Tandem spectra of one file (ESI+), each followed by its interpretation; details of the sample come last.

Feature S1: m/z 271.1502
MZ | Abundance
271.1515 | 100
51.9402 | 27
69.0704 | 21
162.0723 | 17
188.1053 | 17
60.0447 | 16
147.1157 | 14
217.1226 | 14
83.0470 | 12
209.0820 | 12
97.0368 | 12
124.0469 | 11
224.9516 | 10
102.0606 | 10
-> Small ions: 69.0704 C5H9+, 60.0447 C2H6NO+.

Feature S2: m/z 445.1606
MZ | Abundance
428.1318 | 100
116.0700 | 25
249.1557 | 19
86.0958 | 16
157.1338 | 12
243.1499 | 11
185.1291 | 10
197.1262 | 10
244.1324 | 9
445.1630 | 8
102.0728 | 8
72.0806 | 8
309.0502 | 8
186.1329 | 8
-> Neutral losses: NH3 to 428.1318. Small ions: 116.0700 C5H10NO2+, 86.0958 C5H12N+, 72.0806 C4H10N+. Commonly read as 86.0958 (leucine or isoleucine immonium), though other structures fit.

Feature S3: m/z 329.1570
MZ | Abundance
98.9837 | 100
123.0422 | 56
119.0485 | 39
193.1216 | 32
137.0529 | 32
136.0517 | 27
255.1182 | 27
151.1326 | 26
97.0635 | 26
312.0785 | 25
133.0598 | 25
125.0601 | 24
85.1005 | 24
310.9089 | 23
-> Small ions: 85.1005 C6H13+.

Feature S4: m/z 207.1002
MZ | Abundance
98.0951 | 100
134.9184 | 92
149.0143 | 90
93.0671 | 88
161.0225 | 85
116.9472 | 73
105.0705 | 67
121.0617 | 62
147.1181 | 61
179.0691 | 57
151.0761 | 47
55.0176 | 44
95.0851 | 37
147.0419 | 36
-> Ion formula probably C12H15O3+. The call may need more than this one scan. Some main peaks are unassigned, so the spectrum may be mixed.

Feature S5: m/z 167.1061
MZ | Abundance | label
43.0184 | 100 | C2H3O+
107.0859 | 41 | C8H11+ (loss of C2H4O2)
106.9725 | 27 | 
136.9796 | 25 | 
93.0692 | 24 | C7H9+ (loss of C3H6O2)
120.9538 | 21 | 
105.0697 | 19 | C8H9+ (loss of C2H6O2)
77.0395 | 17 | C6H5+ (loss of C4H10O2)
83.0478 | 15 | C5H7O+ (loss of C5H8O)
81.0697 | 15 | C6H9+ (loss of C4H6O2)
111.0227 | 13 | 
95.0839 | 12 | 
121.0813 | 12 | 
55.0532 | 11 | C4H7+
-> Likely formula C10H14O2 ([M+H]+, ion C10H15O2+). Confidence 0.88.
Structure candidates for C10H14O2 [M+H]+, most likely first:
  Nepetalactone, CC1=COC(=O)C2C(C)CCC12: 17%
  6-Oxocamphor, CC12C(=O)CC(CC1=O)C2(C)C: 8%
  Wine lactone, CC1=CC2OC(=O)C(C)C2CC1: 7%
  none of these: 68%

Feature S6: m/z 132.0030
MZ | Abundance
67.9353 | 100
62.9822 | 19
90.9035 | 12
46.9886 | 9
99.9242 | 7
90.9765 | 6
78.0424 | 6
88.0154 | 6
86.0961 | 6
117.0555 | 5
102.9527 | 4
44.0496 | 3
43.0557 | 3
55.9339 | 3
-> Reads as inorganic or metal-containing ion. Confidence 0.80.

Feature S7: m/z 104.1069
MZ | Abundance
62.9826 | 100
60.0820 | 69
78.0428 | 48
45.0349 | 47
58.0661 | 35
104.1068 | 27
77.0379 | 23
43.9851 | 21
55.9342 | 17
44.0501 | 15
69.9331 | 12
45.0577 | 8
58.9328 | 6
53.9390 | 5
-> Neutral losses: C2H6O to 58.0661. Small ions: 58.0661 C3H8N+, 44.0501 C2H6N+.

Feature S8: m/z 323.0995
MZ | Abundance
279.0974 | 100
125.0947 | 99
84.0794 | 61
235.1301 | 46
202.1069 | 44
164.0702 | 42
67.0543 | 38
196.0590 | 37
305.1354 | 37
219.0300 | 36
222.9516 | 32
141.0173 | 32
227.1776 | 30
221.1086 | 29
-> Formula candidates: C11H20N2O7P+ (score 0.16, explains 70%). Small ions: 84.0794 C5H10N+, 67.0543 C5H7+. Commonly read as 84.0794 (lysine or pipecolate immonium), though other structures fit.

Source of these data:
Source: Homo sapiens
MS platform: 6545 Q-TOF LC/MS
Study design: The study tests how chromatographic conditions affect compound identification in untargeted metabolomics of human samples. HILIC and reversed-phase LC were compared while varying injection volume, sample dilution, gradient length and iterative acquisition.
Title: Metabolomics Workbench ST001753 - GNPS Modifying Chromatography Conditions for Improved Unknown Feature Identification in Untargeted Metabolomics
